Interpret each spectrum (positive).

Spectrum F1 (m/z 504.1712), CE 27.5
[458.1444,5.7]
[330.0971,21.8]
[312.0851,6.5]
[270.0768,5.9] C15H12NO4+
[239.0913,7.8] C12H15O5+
[221.0807,25.0] C12H13O4+
[149.0234,100.0] C8H5O3+
[137.0962,4.8] C9H13O+
[137.0596,11.8] C8H9O2+
[134.1045,4.7]
[133.1015,9.4] C10H13+
[129.1024,4.6]
[127.0392,6.9] C6H7O3+
[121.0287,4.7] C7H5O2+
[109.0287,6.4] C6H5O2+
[97.0287,7.8] C5H5O2+
[91.0759,83.1] C4H11O2+
[86.0971,22.9] C5H12N+
[85.0290,10.8] C4H5O2+
[84.0813,5.4] C5H10N+
[81.0705,7.0] C6H9+
[81.0342,8.1] C5H5O+
[73.0656,22.8] C4H9O+
[73.0291,7.6] C3H5O2+
[72.0816,5.4] C4H10N+
[70.0659,25.2] C4H8N+
[69.0343,9.7] C4H5O+
[55.0551,89.4] C4H7+
Result: Ion formula probably C21H30NO13+. Estimated probability 0.51.

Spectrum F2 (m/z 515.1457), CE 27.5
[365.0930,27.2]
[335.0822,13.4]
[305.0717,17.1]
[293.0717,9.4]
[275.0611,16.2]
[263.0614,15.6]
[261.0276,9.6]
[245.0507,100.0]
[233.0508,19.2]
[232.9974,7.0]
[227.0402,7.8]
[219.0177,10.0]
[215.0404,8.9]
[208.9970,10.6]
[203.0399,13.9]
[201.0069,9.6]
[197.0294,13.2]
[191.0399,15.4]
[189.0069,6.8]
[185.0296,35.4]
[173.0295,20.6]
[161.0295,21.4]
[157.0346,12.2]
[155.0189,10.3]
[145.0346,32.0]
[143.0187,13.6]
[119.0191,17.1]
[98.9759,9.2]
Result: Candidate ion formulas, none certain: C23H28N2NaO8S+ 0.24. Precursor loses C6H12O6 to 335.0822, C12H20O10 to 191.0399.

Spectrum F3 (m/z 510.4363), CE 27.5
[493.4084,17.2]
[283.1758,15.7] C12H27O7+
[177.1121,16.1]
[133.0861,49.1]
[89.0602,100.0]
[85.1019,15.0] C6H13+
[71.0863,39.1] C5H11+
[69.0705,4.5] C5H9+
[57.0707,30.3] C4H9+
[55.0550,5.7] C4H7+
Result: Tentatively CCCCCCCCCCCCCCCOCCOCCOCCOCCOCCOCCO or a related isomer (C27H56O7, [M+NH4]+). Likely class: Organooxygen compounds. Estimated probability 0.58.
Chance of each structure for C27H56O7 [M+NH4]+: CCCCCCCCCCCCCCCOCCOCCOCCOCCOCCOCCO, p=58%; not listed, p=42%

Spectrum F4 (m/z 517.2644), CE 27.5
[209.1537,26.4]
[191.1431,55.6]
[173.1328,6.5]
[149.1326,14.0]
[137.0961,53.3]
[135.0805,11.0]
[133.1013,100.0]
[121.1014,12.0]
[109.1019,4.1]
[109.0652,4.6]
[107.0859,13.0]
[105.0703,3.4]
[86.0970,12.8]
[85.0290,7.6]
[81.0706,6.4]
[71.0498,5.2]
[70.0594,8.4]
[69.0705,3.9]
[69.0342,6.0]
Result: By mass alone: 173.1328 C13H17+, 149.1326 C11H17+, 137.0961 C9H13O+, 135.0805 C9H11O+, 133.1013 C10H13+, 121.1014 C9H13+, 107.0859 C8H11+.

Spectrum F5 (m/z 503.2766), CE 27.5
[503.2751,26.6] C25H44O8P+ (precursor)
[405.3001,59.1] C25H41O4+
[349.2743,15.1] C22H37O3+
[331.2629,100.0] C22H35O2+
[303.2678,9.4] C21H35O+
[289.2161,7.9] C19H29O2+
[205.1587,9.3] C14H21O+
[179.1431,48.7] C12H19O+
[177.1278,8.7] C12H17O+
[175.1482,7.7] C13H19+
[173.0210,12.9] C3H10O6P+
[135.0807,18.1] C9H11O+
[133.1012,12.4] C10H13+
[123.0806,37.0] C8H11O+
[121.1013,8.6] C9H13+
[119.0858,13.9] C9H11+
[109.0651,12.5] C7H9O+
[107.0858,11.2] C8H11+
[105.0703,13.9] C8H9+
[98.9847,68.0] H4O4P+
[95.0861,20.4] C7H11+
[93.0704,13.9] C7H9+
[91.0548,9.0] C7H7+
[81.0705,33.9] C6H9+
[79.0549,14.8] C6H7+
[69.0707,14.2] C5H9+
[67.0551,24.0] C5H7+
[55.0550,11.1] C4H7+
Result: Ion formula probably C25H44O8P+. Estimated probability 0.56.

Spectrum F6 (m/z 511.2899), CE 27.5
[349.2373,40.1] C21H33O4+
[275.2007,100.0] C18H27O2+
[149.0960,28.9] C10H13O+
[147.1168,20.9] C11H15+
[145.1013,18.9] C11H13+
[133.1010,34.1] C10H13+
[131.0857,23.5] C10H11+
[121.1013,15.4] C9H13+
[119.0857,34.5] C9H11+
[117.0702,16.4] C9H9+
[109.1013,16.8] C8H13+
[107.0859,32.6] C8H11+
[107.0495,19.4] C7H7O+
[105.0703,49.2] C8H9+
[97.0290,23.8] C5H5O2+
[95.0861,15.4] C7H11+
[93.0704,33.3] C7H9+
[91.0548,51.4] C7H7+
[91.0396,16.9] C3H7O3+
[85.0290,30.6] C4H5O2+
[83.0498,15.5] C5H7O+
[81.0706,29.9] C6H9+
[81.0342,18.3] C5H5O+
[79.0549,51.7] C6H7+
[69.0342,21.0] C4H5O+
[67.0551,45.1] C5H7+
[61.0293,35.0] C2H5O2+
[55.0551,21.7] C4H7+
Result: Ion formula probably C27H43O9+. Estimated probability 0.81.

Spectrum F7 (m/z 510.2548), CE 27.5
[201.1485,100.0] C11H21O3+
[183.1380,81.5] C11H19O2+
[165.1274,15.6] C11H17O+
[155.1434,6.1] C10H19O+
[147.1168,27.8] C11H15+
[127.0754,6.8] C7H11O2+
[127.0392,7.2] C6H7O3+
[123.1170,25.3] C9H15+
[121.1013,8.3] C9H13+
[119.0862,4.6] C9H11+
[109.0650,4.2] C7H9O+
[107.0859,7.4] C8H11+
[105.0701,6.0] C8H9+
[105.0186,4.6] C3H5O4+
[101.0238,8.7] C4H5O3+
[99.0445,7.3] C5H7O2+
[97.0288,5.3] C5H5O2+
[95.0859,6.1] C7H11+
[87.0082,5.4] C3H3O3+
[85.0290,24.4] C4H5O2+
[83.0861,4.4] C6H11+
[81.0706,16.4] C6H9+
[81.0341,5.1] C5H5O+
[73.0289,4.6] C3H5O2+
[71.0863,4.8] C5H11+
[69.0706,14.0] C5H9+
[69.0342,6.5] C4H5O+
[55.0551,5.7] C4H7+
Result: Likely formula C22H36O12 ([M+NH4]+, ion C22H40NO12+). Estimated probability 0.81.

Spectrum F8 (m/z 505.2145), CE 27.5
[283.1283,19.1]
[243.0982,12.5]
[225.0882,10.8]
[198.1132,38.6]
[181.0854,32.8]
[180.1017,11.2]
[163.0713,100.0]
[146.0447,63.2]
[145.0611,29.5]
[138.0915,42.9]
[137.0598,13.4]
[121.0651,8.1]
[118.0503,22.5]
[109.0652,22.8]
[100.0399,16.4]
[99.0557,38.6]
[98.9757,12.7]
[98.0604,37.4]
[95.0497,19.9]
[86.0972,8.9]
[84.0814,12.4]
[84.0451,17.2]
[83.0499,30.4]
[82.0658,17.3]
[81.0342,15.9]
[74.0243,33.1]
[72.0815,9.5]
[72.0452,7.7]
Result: By mass alone: 146.0447 C5H8NO4+, 145.0611 C5H9N2O3+, 138.0915 C8H12NO+, 137.0598 C8H9O2+, 121.0651 C8H9O+, 118.0503 C4H8NO3+, 109.0652 C7H9O+, 99.0557 C4H7N2O+, 98.0604 C5H8NO+, 95.0497 C6H7O+.

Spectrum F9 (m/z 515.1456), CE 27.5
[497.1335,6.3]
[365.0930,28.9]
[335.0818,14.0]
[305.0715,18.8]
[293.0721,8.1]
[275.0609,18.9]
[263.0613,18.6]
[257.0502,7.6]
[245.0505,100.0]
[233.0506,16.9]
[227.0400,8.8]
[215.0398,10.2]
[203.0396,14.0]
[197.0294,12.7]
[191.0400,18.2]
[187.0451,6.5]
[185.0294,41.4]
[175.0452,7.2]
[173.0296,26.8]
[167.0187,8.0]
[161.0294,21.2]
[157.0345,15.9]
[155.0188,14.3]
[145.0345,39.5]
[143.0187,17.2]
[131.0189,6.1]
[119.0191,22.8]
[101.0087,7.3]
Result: Candidate ion formulas, none certain: C23H28N2NaO8S+ 0.32. Precursor loses C6H12O6 to 335.0818, C12H20O10 to 191.0400.

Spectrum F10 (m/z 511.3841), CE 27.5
[185.1896,3.4]
[177.1123,11.1] C8H17O4+
[141.1638,3.6]
[133.0860,41.9] C6H13O3+
[130.0860,3.5]
[117.0915,6.3] C6H13O2+
[107.0704,5.7] C4H11O3+
[89.0603,100.0] C4H9O2+
[87.0447,5.6] C4H7O2+
[85.1018,27.8] C6H13+
[83.0861,4.2] C6H11+
[73.0655,6.5] C4H9O+
[71.0863,30.4] C5H11+
[57.0708,29.6] C4H9+
Result: Tentatively CCCCCCCCCCOCCOCCOCCOCCOCCOCCOCCOCCO or a related isomer (C26H54O9, [M+H]+). Estimated probability 0.62.
Chance of each structure for C26H54O9 [M+H]+: CCCCCCCCCCOCCOCCOCCOCCOCCOCCOCCOCCO, p=62%; not listed, p=38%

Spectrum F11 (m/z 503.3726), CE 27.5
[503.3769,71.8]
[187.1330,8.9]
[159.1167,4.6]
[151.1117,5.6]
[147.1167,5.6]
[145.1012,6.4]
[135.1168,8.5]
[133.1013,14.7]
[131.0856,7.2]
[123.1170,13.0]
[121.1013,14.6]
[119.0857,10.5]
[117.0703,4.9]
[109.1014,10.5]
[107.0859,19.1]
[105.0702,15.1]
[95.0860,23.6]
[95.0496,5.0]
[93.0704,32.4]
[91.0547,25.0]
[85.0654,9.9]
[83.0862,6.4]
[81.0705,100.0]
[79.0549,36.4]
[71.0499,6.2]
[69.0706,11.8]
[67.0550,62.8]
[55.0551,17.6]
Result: By mass alone: 151.1117 C10H15O+, 147.1167 C11H15+, 145.1012 C11H13+, 135.1168 C10H15+, 133.1013 C10H13+, 131.0856 C10H11+, 123.1170 C9H15+, 121.1013 C9H13+, 119.0857 C9H11+, 109.1014 C8H13+, 107.0859 C8H11+, 105.0702 C8H9+, 95.0860 C7H11+, 93.0704 C7H9+, 91.0547 C7H7+. Possible markers: 91.0547 (benzyl or tropylium).

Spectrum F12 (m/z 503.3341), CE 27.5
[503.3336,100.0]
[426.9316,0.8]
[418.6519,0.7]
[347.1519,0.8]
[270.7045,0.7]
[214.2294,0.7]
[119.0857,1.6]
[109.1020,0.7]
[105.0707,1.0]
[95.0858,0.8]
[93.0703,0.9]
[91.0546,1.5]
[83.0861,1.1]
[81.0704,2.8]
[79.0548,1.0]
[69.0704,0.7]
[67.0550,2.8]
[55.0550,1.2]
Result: By mass alone: 119.0857 C9H11+, 95.0858 C7H11+, 93.0703 C7H9+, 91.0546 C7H7+, 81.0704 C6H9+, 69.0704 C5H9+. Possible markers: 91.0546 (benzyl or tropylium).

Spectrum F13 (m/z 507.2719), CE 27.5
[335.2577,100.0] C21H35O3+
[317.2485,9.1] C21H33O2+
[261.2217,15.3] C18H29O+
[243.2106,9.5] C18H27+
[173.0210,11.2] C3H10O6P+
[155.0103,19.6] C3H8O5P+
[147.1168,13.0] C11H15+
[145.1013,9.8] C11H13+
[135.1172,19.3] C10H15+
[133.1016,10.3] C10H13+
[131.0857,9.3] C10H11+
[121.1015,17.6] C9H13+
[119.0859,15.3] C9H11+
[109.1014,18.6] C8H13+
[107.0859,22.0] C8H11+
[105.0701,13.2] C8H9+
[98.9846,57.5] H4O4P+
[97.1017,6.4] C7H13+
[95.0860,50.7] C7H11+
[93.0703,43.9] C7H9+
[91.0548,24.3] C7H7+
[83.0863,7.4] C6H11+
[81.0704,47.3] C6H9+
[79.0548,41.6] C6H7+
[69.0707,10.7] C5H9+
[67.0549,49.9] C5H7+
[57.0344,7.7] C3H5O+
[55.0550,16.7] C4H7+
Result: Likely the lipid LPG 18:3 (C24H43O9P, [M+H]+). Estimated probability 0.90.

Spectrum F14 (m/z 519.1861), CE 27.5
[357.1342,18.9] C20H21O6+
[339.1223,43.9] C20H19O5+
[327.1227,50.0] C19H19O5+
[323.1278,12.6] C20H19O4+
[321.1117,56.6] C20H17O4+
[309.1113,13.6]
[307.0963,43.6] C19H15O4+
[291.0996,9.5]
[289.0858,27.8]
[279.0999,11.2]
[277.0858,15.7] C18H13O3+
[275.0688,10.7]
[274.0630,11.3] C18H10O3+•
[261.0912,19.9] C18H13O2+
[247.0754,17.1] C17H11O2+
[235.0751,10.5] C16H11O2+
[219.0807,13.5] C16H11O+
[217.0850,15.6]
[191.0700,13.3] C11H11O3+
[165.0554,12.4] C9H9O3+
[163.0754,11.1] C10H11O2+
[161.0602,19.1] C10H9O2+
[137.0598,100.0] C8H9O2+
[131.0498,10.2] C9H7O+
[97.0288,9.6] C5H5O2+
[85.0290,26.0] C4H5O2+
[69.0343,12.5] C4H5O+
[55.0188,10.2] C3H3O+
Result: Tentatively COc1cc(C2Oc3c(OC)cc(C=CC=O)cc3C2COC2OC(CO)C(O)C(O)C2O)ccc1O or a related isomer (C26H30O11, [M+H]+). Estimated probability 0.51.
Chance of each structure for C26H30O11 [M+H]+: COc1cc(C2Oc3c(OC)cc(C=CC=O)cc3C2COC2OC(CO)C(O)C(O)C2O)ccc1O, p=20%; not listed, p=80%

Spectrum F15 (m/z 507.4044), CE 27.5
[507.4055,45.7] C31H55O5+ (precursor)
[489.3941,9.5] C31H53O4+
[311.2574,21.8] C19H35O3+
[253.1797,36.6] C15H25O3+
[179.1433,18.9] C12H19O+
[161.1323,37.5] C12H17+
[137.1321,9.6] C10H17+
[135.1168,22.0] C10H15+
[133.1017,16.4] C10H13+
[121.1014,22.1] C9H13+
[119.0857,25.0] C9H11+
[109.1014,22.0] C8H13+
[107.0859,16.9] C8H11+
[105.0704,21.1] C8H9+
[97.1015,15.2] C7H13+
[97.0653,17.0] C6H9O+
[95.0860,93.5] C7H11+
[93.0703,39.2] C7H9+
[91.0546,19.3] C7H7+
[83.0861,38.3] C6H11+
[81.0705,100.0] C6H9+
[79.0549,37.0] C6H7+
[71.0498,11.0] C4H7O+
[70.0355,10.3]
[69.0707,52.4] C5H9+
[67.0550,70.0] C5H7+
[57.0706,10.4] C4H9+
[55.0551,40.9] C4H7+
Result: Ion formula probably C31H55O5+.

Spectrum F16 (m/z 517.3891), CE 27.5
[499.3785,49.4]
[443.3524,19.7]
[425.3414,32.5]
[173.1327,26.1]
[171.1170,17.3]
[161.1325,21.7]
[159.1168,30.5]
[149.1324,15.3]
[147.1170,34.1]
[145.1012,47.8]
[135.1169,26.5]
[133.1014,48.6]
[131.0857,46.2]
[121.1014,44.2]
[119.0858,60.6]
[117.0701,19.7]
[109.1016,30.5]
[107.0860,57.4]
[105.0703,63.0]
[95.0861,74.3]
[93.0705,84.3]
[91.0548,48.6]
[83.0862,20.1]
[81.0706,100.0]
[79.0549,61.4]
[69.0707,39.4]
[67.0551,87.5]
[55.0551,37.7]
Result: Precursor loses H2O to 499.3785. By mass alone: 173.1327 C13H17+, 171.1170 C13H15+, 161.1325 C12H17+, 159.1168 C12H15+, 149.1324 C11H17+, 147.1170 C11H15+, 145.1012 C11H13+, 135.1169 C10H15+, 133.1014 C10H13+, 131.0857 C10H11+, 121.1014 C9H13+, 119.0858 C9H11+, 117.0701 C9H9+, 109.1016 C8H13+, 107.0860 C8H11+, 105.0703 C8H9+.

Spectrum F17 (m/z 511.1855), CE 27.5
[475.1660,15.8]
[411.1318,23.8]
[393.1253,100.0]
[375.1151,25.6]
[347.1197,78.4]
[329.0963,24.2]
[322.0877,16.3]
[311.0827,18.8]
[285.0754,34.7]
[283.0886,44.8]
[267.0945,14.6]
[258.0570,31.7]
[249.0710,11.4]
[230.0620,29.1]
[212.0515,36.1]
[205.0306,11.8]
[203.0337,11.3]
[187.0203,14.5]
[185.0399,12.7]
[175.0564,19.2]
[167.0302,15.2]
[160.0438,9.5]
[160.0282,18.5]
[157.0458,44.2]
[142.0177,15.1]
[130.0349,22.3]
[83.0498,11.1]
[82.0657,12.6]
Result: Precursor loses 2 H2O to 475.1660. By mass alone: 82.0657 C5H8N+.

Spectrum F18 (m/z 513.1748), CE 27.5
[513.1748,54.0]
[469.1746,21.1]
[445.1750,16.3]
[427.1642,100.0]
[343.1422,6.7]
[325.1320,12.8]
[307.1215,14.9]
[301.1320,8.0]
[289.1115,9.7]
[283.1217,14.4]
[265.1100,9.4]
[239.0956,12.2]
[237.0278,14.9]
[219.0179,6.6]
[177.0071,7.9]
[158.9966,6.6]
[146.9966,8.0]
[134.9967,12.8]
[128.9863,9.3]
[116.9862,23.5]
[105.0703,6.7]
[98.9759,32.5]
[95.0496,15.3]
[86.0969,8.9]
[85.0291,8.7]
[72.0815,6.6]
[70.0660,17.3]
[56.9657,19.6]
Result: Reads as metal adduct ion. Estimated probability 0.53.

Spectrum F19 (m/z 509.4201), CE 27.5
[509.4204,48.0] C31H57O5+ (precursor)
[491.4069,7.8]
[313.2740,30.5] C19H37O3+
[253.1801,38.0] C15H25O3+
[239.2372,11.1] C16H31O+
[179.1439,10.2] C12H19O+
[161.1326,38.6] C12H17+
[137.1327,7.0] C10H17+
[135.1167,7.0] C10H15+
[133.1013,15.8] C10H13+
[119.0860,21.3] C9H11+
[109.1016,19.0] C8H13+
[105.0704,16.0] C8H9+
[97.1017,7.5] C7H13+
[97.0652,11.5] C6H9O+
[95.0861,100.0] C7H11+
[93.0704,19.8] C7H9+
[91.0548,17.7] C7H7+
[85.1020,15.9] C6H13+
[83.0862,26.8] C6H11+
[81.0705,85.5] C6H9+
[79.0549,19.4] C6H7+
[71.0863,28.9] C5H11+
[71.0499,12.3] C4H7O+
[69.0707,29.3] C5H9+
[67.0550,59.7] C5H7+
[57.0708,44.2] C4H9+
[55.0551,30.1] C4H7+
Result: Ion formula probably C31H57O5+.

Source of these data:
Source given for the study: Hemerocallis fulva
Mass spectrometer: Q Exactive
Data set: Reference metabolome of Hemerocallis fulva, several tissues, redundant spectra removed
